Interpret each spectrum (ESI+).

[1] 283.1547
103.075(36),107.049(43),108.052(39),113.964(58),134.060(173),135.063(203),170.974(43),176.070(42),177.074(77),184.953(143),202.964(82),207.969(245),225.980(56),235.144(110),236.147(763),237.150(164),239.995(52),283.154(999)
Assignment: Best ion formula, uncertain: C15H23O5+. This scan alone may not settle the call. Elutes at 39 s.

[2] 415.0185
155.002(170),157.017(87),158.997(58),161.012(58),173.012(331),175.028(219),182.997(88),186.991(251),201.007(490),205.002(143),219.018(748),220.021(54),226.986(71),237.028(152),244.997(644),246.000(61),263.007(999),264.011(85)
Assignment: Reads as metal adduct ion. Elutes at 39 s.

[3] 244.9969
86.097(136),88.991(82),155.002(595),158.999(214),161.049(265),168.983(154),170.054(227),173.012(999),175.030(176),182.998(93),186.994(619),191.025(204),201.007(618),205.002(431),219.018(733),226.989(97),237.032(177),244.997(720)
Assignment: Reads as metal adduct ion. Elutes at 40 s.

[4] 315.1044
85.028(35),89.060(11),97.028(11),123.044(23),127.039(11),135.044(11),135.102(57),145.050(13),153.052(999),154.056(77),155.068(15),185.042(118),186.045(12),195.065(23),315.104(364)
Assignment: Best ion formula, uncertain: C12H20NaO8+. This scan alone may not settle the call. Elutes at 40 s.
Peak formulas, by exact mass: 135.102 C6H15O3+ | 153.052 C6H10NaO3+ | 185.042 C6H10NaO5+ | 315.104 C12H20NaO8+ (precursor)

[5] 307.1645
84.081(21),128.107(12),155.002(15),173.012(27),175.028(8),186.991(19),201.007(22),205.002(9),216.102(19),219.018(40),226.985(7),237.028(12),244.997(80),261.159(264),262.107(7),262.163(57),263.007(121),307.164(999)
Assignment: Reads as calcium adduct ion (CaC10H27N4O4+). Elutes at 41 s.

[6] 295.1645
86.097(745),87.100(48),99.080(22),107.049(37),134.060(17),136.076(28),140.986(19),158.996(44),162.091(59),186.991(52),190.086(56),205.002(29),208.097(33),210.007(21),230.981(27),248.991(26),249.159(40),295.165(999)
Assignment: Fragments with one fitting formula: 107.049 C7H7O+, 86.097 C5H12N+. Tentative formulas, best first: C15H23N2O4+ (63% of fragment height). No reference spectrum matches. Elutes at 41 s.

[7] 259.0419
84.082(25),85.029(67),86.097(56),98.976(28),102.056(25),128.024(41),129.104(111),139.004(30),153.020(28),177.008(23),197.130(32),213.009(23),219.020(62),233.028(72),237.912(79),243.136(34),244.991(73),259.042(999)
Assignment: No formula scored well. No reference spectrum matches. Elutes at 41 s.

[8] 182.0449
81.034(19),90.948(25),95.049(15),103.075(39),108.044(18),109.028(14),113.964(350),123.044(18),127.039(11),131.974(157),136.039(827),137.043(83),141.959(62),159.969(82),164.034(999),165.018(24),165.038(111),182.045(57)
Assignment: Likely DIBOA, O=C1C(O)Oc2ccccc2N1O or a close isomer (C8H7NO4, [M+H]+). Elutes at 42 s.
Ranked candidates for C8H7NO4 [M+H]+: DIBOA, O=C1C(O)Oc2ccccc2N1O: 0.47 | O=C1Nc2ccc(O)cc2OC1O: 0.04 | something else: 0.49
Peak formulas, by exact mass: 136.039 C7H6NO2+ (CH2O2 lost) | 164.034 C8H6NO3+ (H2O lost) | 182.045 C8H8NO4+ (precursor)

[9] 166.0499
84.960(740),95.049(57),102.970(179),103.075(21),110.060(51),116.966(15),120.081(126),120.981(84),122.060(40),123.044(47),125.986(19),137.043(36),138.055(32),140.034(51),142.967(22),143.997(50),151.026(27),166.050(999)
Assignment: Reads as calcium adduct ion (CaC2H12N3O3+). Elutes at 42 s.

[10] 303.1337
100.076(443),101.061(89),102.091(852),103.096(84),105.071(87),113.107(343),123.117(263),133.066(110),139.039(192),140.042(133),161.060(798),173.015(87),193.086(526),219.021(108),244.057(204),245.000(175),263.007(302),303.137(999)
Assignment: Fragments with one fitting formula: 139.039 C7H7O3+, 123.117 C9H15+, 113.107 C6H13N2+, 102.091 C5H12NO+, 100.076 C5H10NO+. Tentative formulas, best first: C16H19N2O4+ (52% of fragment height). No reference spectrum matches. Elutes at 42 s.

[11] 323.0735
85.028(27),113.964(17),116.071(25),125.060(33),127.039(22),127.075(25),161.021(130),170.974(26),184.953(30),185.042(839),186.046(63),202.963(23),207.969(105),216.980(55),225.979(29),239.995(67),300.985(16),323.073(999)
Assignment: Ion C13H16NaO8+, likely [M+Na]+ of C13H16O8; structure open. Elutes at 43 s.
Peak formulas, by exact mass: 161.021 C7H6NaO3+ | 185.042 C6H10NaO5+ | 323.073 C13H16NaO8+ (precursor)

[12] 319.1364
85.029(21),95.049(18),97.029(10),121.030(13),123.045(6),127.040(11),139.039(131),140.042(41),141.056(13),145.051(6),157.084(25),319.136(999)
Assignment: Ion C12H24NaO8+, likely [M+Na]+ of C12H24O8; structure open. Elutes at 43 s.
Peak formulas, by exact mass: 85.029 C4H5O2+ | 95.049 C6H7O+ | 97.029 C5H5O2+ | 139.039 C7H7O3+ | 157.084 C6H14NaO3+ | 319.136 C12H24NaO8+ (precursor)

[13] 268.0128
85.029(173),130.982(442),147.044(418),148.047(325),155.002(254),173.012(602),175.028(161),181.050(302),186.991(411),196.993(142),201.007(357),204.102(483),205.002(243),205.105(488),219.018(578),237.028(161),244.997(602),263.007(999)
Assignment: Fragments with one fitting formula: 85.029 C4H5O2+. No formula scored well. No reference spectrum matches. Elutes at 43 s.

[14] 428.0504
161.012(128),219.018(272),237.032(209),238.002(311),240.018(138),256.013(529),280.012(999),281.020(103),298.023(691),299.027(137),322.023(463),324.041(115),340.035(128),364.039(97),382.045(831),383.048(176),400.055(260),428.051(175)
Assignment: Reads as metal adduct ion. Elutes at 45 s.

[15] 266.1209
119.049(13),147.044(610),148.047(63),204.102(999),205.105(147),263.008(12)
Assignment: Ion C14H20NO2S+, likely [M]+ of C14H20NO2S; structure open. Elutes at 46 s.
Ranked candidates for C14H20NO2S [M]+: C[S+](C)CCCNC(=O)C=Cc1ccc(O)cc1 (in silico): 0.24 | something else: 0.76
Peak formulas, by exact mass: 147.044 C9H7O2+ | 204.102 C12H14NO2+ (C2H6S lost)

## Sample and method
Sample origin: Zea mays with Bacillus subtilis
Mass spectrometer: Q-Exactive
Preparation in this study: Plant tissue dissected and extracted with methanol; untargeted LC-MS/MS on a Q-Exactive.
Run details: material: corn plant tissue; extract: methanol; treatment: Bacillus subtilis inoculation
Dataset: Corn-Bacillus Interaction V
